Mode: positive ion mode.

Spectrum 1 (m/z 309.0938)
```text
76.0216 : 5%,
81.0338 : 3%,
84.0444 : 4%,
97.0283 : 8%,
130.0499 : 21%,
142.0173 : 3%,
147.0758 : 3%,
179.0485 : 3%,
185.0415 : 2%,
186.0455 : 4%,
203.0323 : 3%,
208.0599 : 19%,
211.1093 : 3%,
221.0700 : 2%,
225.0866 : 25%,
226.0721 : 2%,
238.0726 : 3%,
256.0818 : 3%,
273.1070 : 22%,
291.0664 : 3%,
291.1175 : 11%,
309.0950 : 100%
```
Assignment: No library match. Formula: undetermined. Small ions: 147.0758 C5H11N2O3+, 130.0499 C5H8NO3+, 97.0283 C5H5O2+, 84.0444 C4H6NO+, 81.0338 C5H5O+. Commonly read as 84.0444 (glutamate or glutamine fragment), though other structures fit. Retention time: 35 s.

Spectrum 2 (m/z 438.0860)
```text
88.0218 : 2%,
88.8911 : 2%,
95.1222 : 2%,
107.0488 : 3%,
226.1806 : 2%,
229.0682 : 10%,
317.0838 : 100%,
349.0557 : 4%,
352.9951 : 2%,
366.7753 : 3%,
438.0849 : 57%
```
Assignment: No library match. Ranked ion formulas (unconfirmed): C14H25NNaO9S2+ 0.55; C19H20NO9S+ 0.34. Top candidate: [M+Na]+ of C14H25NO9S2. Retention time: 61 s.

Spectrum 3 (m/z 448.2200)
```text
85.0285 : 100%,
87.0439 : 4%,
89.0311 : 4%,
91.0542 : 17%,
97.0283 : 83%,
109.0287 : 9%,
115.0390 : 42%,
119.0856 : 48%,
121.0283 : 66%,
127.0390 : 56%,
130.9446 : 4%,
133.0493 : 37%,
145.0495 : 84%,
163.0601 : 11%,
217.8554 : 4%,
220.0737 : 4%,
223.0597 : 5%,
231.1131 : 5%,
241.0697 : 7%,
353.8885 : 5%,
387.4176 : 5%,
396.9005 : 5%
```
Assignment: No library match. Formula: undetermined. Small ions: 163.0601 C6H11O5+, 145.0495 C6H9O4+, 133.0493 C5H9O4+, 127.0390 C6H7O3+, 119.0856 C9H11+, 115.0390 C5H7O3+, 109.0287 C6H5O2+, 97.0283 C5H5O2+, 91.0542 C7H7+, 85.0285 C4H5O2+. Commonly read as 91.0542 (benzyl or tropylium), though other structures fit. Retention time: 148 s.

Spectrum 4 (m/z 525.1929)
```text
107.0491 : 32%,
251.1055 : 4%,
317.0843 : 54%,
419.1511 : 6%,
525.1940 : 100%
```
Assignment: C23H34NaO12+; most likely C23H34O12 as [M+Na]+. No structure assigned. Confidence 0.73. Retention time: 180 s.
Assigned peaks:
- 107.0491 C7H7O+
- 251.1055 C17H15O2+
- 317.0843 C11H18NaO9+
- 419.1511 C16H28NaO11+ loss of C7H6O
- 525.1940 C23H34NaO12+ precursor

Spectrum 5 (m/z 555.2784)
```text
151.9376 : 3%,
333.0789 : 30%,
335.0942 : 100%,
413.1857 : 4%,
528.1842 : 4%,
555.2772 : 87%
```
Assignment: Ion formula probably C26H44NaO11+. A better scan would help confirm this. Confidence 0.74. Retention time: 188 s.
Assigned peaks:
- 333.0789 C11H18NaO10+
- 335.0942 C11H20NaO10+
- 555.2772 C26H44NaO11+ precursor

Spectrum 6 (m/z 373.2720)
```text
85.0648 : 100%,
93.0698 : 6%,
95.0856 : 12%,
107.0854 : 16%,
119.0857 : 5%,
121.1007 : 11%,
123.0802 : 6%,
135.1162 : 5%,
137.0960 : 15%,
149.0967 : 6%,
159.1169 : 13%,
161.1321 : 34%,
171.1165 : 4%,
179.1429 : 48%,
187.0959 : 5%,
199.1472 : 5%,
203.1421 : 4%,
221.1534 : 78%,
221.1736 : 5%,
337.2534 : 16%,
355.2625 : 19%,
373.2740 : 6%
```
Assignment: C24H37O3+; most likely C24H36O3 as [M+H]+. No structure assigned. Confidence 0.78. Retention time: 207 s.
Possible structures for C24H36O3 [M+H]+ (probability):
- CC(=O)C1CCC2(C)C3CC=C4C(CCC(O)C4(C)C)C3(C)C(=O)CC12C (in silico) 0.13
- CC(=O)C1CCC2(C)C3CCC4(C)CC(=O)CCC4(C)C3(C)C(=O)CC12C 0.06
- other 0.81
Assigned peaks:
- 85.0648 C5H9O+
- 93.0698 C7H9+
- 95.0856 C7H11+
- 107.0854 C8H11+
- 119.0857 C9H11+
- 121.1007 C9H13+
- 123.0802 C8H11O+
- 135.1162 C10H15+
- 137.0960 C9H13O+
- 149.0967 C10H13O+
- 159.1169 C12H15+
- 161.1321 C12H17+
- 179.1429 C12H19O+ loss of C12H18O2
- 199.1472 C15H19+ loss of C9H18O3
- 203.1421 C14H19O+ loss of C10H18O2
- 221.1534 C14H21O2+ loss of C10H16O
- 337.2534 C24H33O+ loss of 2 H2O
- 355.2625 C24H35O2+ loss of H2O
- 373.2740 C24H37O3+ precursor

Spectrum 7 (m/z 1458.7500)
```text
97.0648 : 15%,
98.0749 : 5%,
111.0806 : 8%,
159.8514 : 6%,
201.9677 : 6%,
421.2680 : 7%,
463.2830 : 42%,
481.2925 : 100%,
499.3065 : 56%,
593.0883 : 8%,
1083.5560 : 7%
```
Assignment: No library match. Formula: undetermined. Small ions: 111.0806 C7H11O+, 97.0648 C6H9O+. Retention time: 224 s.

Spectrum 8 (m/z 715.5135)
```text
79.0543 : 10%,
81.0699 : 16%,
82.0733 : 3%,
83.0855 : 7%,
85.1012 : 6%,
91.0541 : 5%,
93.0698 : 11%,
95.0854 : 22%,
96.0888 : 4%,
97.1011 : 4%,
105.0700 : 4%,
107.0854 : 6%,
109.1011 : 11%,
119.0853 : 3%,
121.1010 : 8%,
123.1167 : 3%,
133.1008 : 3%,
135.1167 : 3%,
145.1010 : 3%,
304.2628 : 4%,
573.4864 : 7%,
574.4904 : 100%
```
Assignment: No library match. Formula: undetermined. Small ions: 121.1010 C9H13+, 109.1011 C8H13+, 107.0854 C8H11+, 95.0854 C7H11+, 93.0698 C7H9+, 85.1012 C6H13+, 83.0855 C6H11+, 81.0699 C6H9+, 79.0543 C6H7+. Retention time: 322 s.

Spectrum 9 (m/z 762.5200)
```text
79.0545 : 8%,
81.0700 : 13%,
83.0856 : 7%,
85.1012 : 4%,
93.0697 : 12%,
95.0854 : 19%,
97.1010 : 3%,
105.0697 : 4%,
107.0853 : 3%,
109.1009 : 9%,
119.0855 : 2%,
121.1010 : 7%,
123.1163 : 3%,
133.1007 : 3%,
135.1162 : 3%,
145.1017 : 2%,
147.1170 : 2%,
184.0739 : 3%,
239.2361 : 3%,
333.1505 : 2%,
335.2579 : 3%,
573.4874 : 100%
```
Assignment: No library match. Formula: undetermined. Small ions: 121.1010 C9H13+, 109.1009 C8H13+, 95.0854 C7H11+, 93.0697 C7H9+, 83.0856 C6H11+, 81.0700 C6H9+, 79.0545 C6H7+. Retention time: 326 s.

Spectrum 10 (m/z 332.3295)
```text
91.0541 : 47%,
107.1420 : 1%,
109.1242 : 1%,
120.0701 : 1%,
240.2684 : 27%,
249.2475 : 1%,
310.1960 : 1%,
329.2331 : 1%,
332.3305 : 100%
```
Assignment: [M]+ of C23H42N; a weak lead is Benzyl-dimethyl-tetradecylammonium, CCCCCCCCCCCCCC[N+](C)(C)Cc1ccccc1 or something close to it. A better scan would help confirm this. Confidence 0.68. Retention time: 331 s.
Possible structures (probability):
- Benzyl-dimethyl-tetradecylammonium, CCCCCCCCCCCCCC[N+](C)(C)Cc1ccccc1 as [M]+ 0.46
- N-benzylhexadecan-1-amine, CCCCCCCCCCCCCCCCNCc1ccccc1 as [M+H]+ 0.03
- other 0.51
Assigned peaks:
- 91.0541 C7H7+
- 240.2684 C16H34N+ loss of C7H8
- 332.3305 C23H42N+ precursor

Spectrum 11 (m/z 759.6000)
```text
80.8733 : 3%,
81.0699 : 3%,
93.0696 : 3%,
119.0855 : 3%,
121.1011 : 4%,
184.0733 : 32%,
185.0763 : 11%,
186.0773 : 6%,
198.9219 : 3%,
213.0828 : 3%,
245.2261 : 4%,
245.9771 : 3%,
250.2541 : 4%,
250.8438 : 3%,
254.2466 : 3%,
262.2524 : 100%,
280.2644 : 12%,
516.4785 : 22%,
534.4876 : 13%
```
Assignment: Tentatively the lipid PC O-34:3 (C42H80NO7P, [M+NH4]+). Confidence 0.58. Retention time: 376 s.
Assigned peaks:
- 121.1011 C9H13+
- 184.0733 C5H15NO4P+
- 245.2261 C18H29+
- 262.2524 C18H32N+
- 516.4785 C34H62NO2+
- 534.4876 C34H64NO3+

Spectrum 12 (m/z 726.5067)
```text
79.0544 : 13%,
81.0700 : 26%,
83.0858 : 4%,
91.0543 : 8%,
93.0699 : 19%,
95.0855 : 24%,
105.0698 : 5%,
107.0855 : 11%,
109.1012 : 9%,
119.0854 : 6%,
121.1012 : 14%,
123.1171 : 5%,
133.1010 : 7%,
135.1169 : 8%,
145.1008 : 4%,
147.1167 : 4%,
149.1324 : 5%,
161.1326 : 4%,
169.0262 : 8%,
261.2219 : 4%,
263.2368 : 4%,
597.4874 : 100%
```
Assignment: [M+NH4]+ of C40H69O8P; a weak lead is CCC=CCC=CCC=CCCCCCCCC(=O)OC(COC(=O)CCCCCCCC=CCC=CCCCCC)COP(=O)(O)OC or something close to it. Confidence 0.66. Retention time: 378 s.
Possible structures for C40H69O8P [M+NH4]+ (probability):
- CCC=CCC=CCC=CCCCCCCCC(=O)OC(COC(=O)CCCCCCCC=CCC=CCCCCC)COP(=O)(O)OC 0.66
- CCC=CCC=CCC=CCCCCCCCCCC(=O)OC(COC(=O)CCCCCCCC=CCC=CCCC)COP(=O)(O)OC 0.04
- other 0.30
Assigned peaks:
- 79.0544 C6H7+
- 81.0700 C6H9+
- 91.0543 C7H7+
- 93.0699 C7H9+
- 95.0855 C7H11+
- 105.0698 C8H9+
- 107.0855 C8H11+
- 109.1012 C8H13+
- 119.0854 C9H11+
- 121.1012 C9H13+
- 123.1171 C9H15+
- 133.1010 C10H13+
- 135.1169 C10H15+
- 147.1167 C11H15+
- 149.1324 C11H17+
- 169.0262 C4H10O5P+
- 597.4874 C39H65O4+ loss of CH8NO4P

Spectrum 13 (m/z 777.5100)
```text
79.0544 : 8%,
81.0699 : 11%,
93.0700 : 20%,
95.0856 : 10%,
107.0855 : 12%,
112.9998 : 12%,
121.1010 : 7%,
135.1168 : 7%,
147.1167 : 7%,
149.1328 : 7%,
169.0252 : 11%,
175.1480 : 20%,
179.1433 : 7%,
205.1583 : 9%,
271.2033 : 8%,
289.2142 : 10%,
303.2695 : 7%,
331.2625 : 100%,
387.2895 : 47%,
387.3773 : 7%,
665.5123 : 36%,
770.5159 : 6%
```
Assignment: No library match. Formula: undetermined. Small ions: 149.1328 C11H17+, 147.1167 C11H15+, 135.1168 C10H15+, 121.1010 C9H13+, 107.0855 C8H11+, 95.0856 C7H11+, 93.0700 C7H9+, 81.0699 C6H9+, 79.0544 C6H7+. Retention time: 380 s.

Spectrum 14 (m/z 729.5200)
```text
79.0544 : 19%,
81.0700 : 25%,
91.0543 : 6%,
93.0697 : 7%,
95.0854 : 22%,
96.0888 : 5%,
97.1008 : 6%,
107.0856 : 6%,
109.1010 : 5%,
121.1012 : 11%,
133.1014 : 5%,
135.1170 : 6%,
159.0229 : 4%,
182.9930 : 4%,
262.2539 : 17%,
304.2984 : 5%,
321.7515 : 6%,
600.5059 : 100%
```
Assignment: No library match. Formula: undetermined. Small ions: 135.1170 C10H15+, 133.1014 C10H13+, 121.1012 C9H13+, 109.1010 C8H13+, 107.0856 C8H11+, 97.1008 C7H13+, 95.0854 C7H11+, 93.0697 C7H9+, 91.0543 C7H7+, 81.0700 C6H9+, 79.0544 C6H7+. Retention time: 383 s.

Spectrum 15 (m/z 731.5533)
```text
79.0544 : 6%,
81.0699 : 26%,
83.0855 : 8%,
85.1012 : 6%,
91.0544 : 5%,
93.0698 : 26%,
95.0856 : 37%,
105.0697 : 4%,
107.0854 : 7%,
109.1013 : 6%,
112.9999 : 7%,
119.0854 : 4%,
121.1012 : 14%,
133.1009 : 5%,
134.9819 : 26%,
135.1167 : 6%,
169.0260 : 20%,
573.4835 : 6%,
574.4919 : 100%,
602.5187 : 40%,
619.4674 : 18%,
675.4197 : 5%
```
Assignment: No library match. Formula: undetermined. Small ions: 135.1167 C10H15+, 121.1012 C9H13+, 109.1013 C8H13+, 107.0854 C8H11+, 95.0856 C7H11+, 93.0698 C7H9+, 91.0544 C7H7+, 85.1012 C6H13+, 83.0855 C6H11+, 81.0699 C6H9+, 79.0544 C6H7+. Retention time: 385 s.

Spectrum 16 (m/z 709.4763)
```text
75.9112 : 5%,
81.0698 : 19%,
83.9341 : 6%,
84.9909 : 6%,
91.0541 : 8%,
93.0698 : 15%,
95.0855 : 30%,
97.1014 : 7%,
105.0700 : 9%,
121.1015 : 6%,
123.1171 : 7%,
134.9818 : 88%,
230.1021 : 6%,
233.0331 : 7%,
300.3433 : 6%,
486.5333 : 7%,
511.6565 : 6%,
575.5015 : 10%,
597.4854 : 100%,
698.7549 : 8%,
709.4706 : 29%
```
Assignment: C38H71NaO8P+; most likely C38H71O8P as [M+Na]+. No structure assigned. Confidence 0.95. Retention time: 397 s.
Possible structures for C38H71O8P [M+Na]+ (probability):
- CCCCCC=CCC=CCCCCCCCC(=O)OC(COC(=O)CCCCCCCCCCCCCCC)COP(=O)(O)OC 0.30
- CCCCCC=CCC=CCCCCCCCC(=O)OCC(COP(=O)(O)OC)OC(=O)CCCCCCCCCCCCCCC (in silico) 0.05
- CCCCCCC=CCC=CCCCCCCCC(=O)OC(COC(=O)CCCCCCCCCCCCCC)COP(=O)(O)OC 0.04
- CCCCCC=CCC=CCCCCCCCCCC(=O)OC(COC(=O)CCCCCCCCCCCCC)COP(=O)(O)OC 0.03
- other 0.58
Assigned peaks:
- 81.0698 C6H9+
- 91.0541 C7H7+
- 93.0698 C7H9+
- 95.0855 C7H11+
- 97.1014 C7H13+
- 105.0700 C8H9+
- 121.1015 C9H13+
- 123.1171 C9H15+
- 134.9818 CH5NaO4P+
- 709.4706 C38H71NaO8P+ precursor

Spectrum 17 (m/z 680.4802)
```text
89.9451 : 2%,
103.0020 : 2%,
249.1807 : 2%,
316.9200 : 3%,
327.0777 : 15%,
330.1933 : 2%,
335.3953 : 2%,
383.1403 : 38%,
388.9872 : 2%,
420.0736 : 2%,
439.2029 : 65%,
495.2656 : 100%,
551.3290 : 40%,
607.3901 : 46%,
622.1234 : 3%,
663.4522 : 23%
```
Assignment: [M+NH4]+ of C42H63O4P, probably Tris(2,4-di-tert-butylphenyl)phosphate, CC(C)(C)c1ccc(OP(=O)(Oc2ccc(C(C)(C)C)cc2C(C)(C)C)Oc2ccc(C(C)(C)C)cc2C(C)(C)C)c(C(C)(C)C)c1. Confidence 0.84. Retention time: 450 s.
Possible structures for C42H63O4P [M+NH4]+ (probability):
- Tris(2,4-di-tert-butylphenyl)phosphate, CC(C)(C)c1ccc(OP(=O)(Oc2ccc(C(C)(C)C)cc2C(C)(C)C)Oc2ccc(C(C)(C)C)cc2C(C)(C)C)c(C(C)(C)C)c1 0.84
- other 0.16
Assigned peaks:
- 327.0777 C18H16O4P+
- 383.1403 C22H24O4P+
- 439.2029 C26H32O4P+
- 495.2656 C30H40O4P+ loss of C12H27N
- 551.3290 C34H48O4P+ loss of C8H19N
- 607.3901 C38H56O4P+ loss of C4H11N
- 663.4522 C42H64O4P+ loss of NH3

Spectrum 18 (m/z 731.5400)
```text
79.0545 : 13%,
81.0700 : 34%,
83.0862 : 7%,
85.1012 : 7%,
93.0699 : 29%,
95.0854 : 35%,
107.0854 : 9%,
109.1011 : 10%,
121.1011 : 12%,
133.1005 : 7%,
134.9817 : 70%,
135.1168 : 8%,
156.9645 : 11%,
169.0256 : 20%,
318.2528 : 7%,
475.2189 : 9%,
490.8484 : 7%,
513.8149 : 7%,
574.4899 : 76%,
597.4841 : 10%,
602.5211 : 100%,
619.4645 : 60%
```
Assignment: Ion formula probably C40H77NO8P+. What was isolated is the M+1 isotope of that ion. Retention time: 459 s.

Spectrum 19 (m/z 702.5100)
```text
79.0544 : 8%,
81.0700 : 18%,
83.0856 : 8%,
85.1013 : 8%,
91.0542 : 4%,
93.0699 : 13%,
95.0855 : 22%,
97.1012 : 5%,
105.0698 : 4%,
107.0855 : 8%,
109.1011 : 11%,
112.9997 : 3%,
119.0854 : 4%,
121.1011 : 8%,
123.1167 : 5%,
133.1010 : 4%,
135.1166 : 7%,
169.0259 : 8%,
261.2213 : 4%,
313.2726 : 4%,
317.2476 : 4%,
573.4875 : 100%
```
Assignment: [M+NH4]+ of C38H69O8P; a weak lead is CCC=CCC=CCC=CCCCCCCCC(=O)OC(COC(=O)CCCCCCCCCCCCCCC)COP(=O)(O)OC or something close to it. Class: Glycerophospholipids. Confidence 0.62. Retention time: 462 s.
Possible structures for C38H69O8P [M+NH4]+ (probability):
- CCC=CCC=CCC=CCCCCCCCC(=O)OC(COC(=O)CCCCCCCCCCCCCCC)COP(=O)(O)OC 0.62
- CCC=CCC=CCC=CCCCCCCCC(=O)OCC(COP(=O)(O)OC)OC(=O)CCCCCCCCCCCCCCC (in silico) 0.04
- other 0.34
Assigned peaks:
- 79.0544 C6H7+
- 81.0700 C6H9+
- 83.0856 C6H11+
- 85.1013 C6H13+
- 91.0542 C7H7+
- 93.0699 C7H9+
- 95.0855 C7H11+
- 97.1012 C7H13+
- 107.0855 C8H11+
- 109.1011 C8H13+
- 119.0854 C9H11+
- 121.1011 C9H13+
- 123.1167 C9H15+
- 135.1166 C10H15+
- 169.0259 C4H10O5P+
- 573.4875 C37H65O4+ loss of CH8NO4P

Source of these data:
Species: Cucumis melo
Instrument: Q Exactive
Study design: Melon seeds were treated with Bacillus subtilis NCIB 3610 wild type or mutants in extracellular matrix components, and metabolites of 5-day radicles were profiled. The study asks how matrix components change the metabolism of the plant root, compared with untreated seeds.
Run details: root section: mitad; extract: methanol; material: radicle section (root); time: 5 days after seed treatment; treatment: Bacillus subtilis tasA mutant
Project: Roots metabolome analysis bacteria
